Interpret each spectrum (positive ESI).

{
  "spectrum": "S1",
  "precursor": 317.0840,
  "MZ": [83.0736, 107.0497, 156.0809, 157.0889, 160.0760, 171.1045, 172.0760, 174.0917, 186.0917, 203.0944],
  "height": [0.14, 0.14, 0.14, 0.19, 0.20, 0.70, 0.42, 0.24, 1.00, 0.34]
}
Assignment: Small ions: 107.0497 C7H7O+. It comes off at 1817 s.

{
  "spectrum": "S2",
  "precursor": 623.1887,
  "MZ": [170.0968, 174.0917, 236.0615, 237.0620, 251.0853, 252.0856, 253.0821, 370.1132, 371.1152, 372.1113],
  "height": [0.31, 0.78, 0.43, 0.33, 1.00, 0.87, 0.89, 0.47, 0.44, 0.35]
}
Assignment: No confident match or formula. It comes off at 1818 s.

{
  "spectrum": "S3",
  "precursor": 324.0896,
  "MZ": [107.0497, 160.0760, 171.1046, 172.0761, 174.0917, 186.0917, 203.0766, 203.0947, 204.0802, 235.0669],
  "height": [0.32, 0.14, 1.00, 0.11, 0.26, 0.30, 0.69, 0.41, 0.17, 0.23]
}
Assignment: Small ions: 107.0497 C7H7O+. Formula candidates: C15H18NO5S+ 0.13. It comes off at 1818 s.

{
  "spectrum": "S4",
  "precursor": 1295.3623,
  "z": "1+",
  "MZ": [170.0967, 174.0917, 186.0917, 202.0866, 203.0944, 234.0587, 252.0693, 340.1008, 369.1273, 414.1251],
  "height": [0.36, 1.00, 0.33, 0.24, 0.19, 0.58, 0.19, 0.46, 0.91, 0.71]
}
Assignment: No confident match or formula. It comes off at 1818 s.

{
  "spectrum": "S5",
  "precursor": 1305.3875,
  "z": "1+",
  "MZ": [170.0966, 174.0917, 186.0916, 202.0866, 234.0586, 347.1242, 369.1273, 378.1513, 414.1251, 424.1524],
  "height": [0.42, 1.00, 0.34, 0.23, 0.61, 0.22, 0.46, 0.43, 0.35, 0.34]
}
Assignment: No confident match or formula. It comes off at 1819 s.

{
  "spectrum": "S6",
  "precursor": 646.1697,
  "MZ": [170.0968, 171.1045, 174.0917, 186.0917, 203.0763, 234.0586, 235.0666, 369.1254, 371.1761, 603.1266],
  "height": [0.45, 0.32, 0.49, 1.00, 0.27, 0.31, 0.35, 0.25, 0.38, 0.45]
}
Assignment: Not annotated. It comes off at 1819 s.

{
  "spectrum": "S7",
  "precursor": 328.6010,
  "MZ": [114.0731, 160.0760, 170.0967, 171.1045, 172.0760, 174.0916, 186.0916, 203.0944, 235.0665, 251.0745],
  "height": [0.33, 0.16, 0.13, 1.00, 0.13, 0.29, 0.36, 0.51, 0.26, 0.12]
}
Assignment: No annotation. It comes off at 1819 s.

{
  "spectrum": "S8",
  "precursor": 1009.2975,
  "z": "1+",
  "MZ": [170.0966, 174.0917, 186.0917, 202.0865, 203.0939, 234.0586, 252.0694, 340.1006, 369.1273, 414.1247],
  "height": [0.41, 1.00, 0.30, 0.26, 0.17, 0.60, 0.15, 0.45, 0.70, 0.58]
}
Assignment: No annotation. It comes off at 1819 s.

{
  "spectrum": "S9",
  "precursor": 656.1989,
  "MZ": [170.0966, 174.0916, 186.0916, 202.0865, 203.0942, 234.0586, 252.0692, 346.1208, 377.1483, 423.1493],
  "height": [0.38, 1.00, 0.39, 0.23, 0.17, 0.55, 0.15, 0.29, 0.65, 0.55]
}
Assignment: Unknown. It comes off at 1820 s.

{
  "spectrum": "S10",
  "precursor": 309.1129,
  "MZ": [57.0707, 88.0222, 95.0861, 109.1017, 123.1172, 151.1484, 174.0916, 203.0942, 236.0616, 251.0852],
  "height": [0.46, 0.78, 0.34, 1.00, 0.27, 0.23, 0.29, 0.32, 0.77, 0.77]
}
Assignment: Small ions: 123.1172 C9H15+, 109.1017 C8H13+, 95.0861 C7H11+, 57.0707 C4H9+. It comes off at 1820 s.

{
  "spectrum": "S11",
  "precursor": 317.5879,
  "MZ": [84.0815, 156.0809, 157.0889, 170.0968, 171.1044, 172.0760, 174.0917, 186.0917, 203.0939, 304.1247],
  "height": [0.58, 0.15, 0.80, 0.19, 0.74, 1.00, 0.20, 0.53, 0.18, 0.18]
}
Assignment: Small ions: 84.0815 C5H10N+. Possible markers: 84.0815 (lysine or pipecolate immonium). It comes off at 1820 s.

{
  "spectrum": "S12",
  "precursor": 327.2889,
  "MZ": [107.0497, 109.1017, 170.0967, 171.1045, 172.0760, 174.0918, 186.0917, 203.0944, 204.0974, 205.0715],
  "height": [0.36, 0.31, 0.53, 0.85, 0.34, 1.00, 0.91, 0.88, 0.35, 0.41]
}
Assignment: Small ions: 109.1017 C8H13+, 107.0497 C7H7O+. It comes off at 1820 s.

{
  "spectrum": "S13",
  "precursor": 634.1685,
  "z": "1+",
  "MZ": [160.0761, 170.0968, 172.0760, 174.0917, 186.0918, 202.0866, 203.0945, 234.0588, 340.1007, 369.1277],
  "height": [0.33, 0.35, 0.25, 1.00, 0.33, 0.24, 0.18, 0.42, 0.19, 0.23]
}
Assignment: Unknown. It comes off at 1820 s.

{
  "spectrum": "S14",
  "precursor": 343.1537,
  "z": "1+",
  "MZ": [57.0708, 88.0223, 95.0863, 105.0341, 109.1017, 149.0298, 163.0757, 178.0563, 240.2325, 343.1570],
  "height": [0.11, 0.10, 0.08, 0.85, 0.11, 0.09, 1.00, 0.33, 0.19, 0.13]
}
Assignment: [M+H]+ of C20H22O5; probably Di(propylene glycol) dibenzoate, CC(COCC(C)OC(=O)c1ccccc1)OC(=O)c1ccccc1 or a near isomer. (p = 0.74). It comes off at 1820 s.
Assigned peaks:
- m/z 57.0708 C4H9+
- m/z 95.0863 C7H11+
- m/z 105.0341 C7H5O+
- m/z 109.1017 C8H13+
- m/z 163.0757 C10H11O2+ (loss of C10H12O3)
- m/z 343.1570 precursor
Candidates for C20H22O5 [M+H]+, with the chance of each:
- Di(propylene glycol) dibenzoate, CC(COCC(C)OC(=O)c1ccccc1)OC(=O)c1ccccc1: 39%
- 2-(2-benzoyloxypropoxy)propyl benzoate, CC(COC(=O)c1ccccc1)OCC(C)OC(=O)c1ccccc1: 23%
- 3-(3-benzoyloxypropoxy)propyl benzoate, O=C(OCCCOCCCOC(=O)c1ccccc1)c1ccccc1: 8%
- 3-(2-benzoyloxypropoxy)propyl benzoate, CC(COCCCOC(=O)c1ccccc1)OC(=O)c1ccccc1: 5%
- something else: 25%

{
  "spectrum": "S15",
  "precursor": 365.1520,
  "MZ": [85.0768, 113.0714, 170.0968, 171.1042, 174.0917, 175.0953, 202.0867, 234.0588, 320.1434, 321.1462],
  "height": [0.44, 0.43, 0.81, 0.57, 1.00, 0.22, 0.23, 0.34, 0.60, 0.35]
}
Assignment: Small ions: 113.0714 C5H9N2O+, 85.0768 C4H9N2+. It comes off at 1821 s.

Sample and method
Source given for the study: environmental samples
Material: fracking fluid
Method: amino acid targeted analysis
Study: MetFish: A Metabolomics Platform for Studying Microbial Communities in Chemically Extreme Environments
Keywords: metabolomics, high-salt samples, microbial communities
